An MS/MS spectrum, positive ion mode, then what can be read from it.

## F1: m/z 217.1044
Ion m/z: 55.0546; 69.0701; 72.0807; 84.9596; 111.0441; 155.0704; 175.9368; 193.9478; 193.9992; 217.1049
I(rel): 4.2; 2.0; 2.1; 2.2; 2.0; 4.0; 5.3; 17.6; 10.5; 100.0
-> Best ion formula, uncertain: C8H18NaO5+. The call may need more than this one scan. RT = 2.1 min

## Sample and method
Instrument: Q Exactive
Method: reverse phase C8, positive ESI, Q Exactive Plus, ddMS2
Run type: blank
Data set: Mice GIMap Large-Intestine Positive
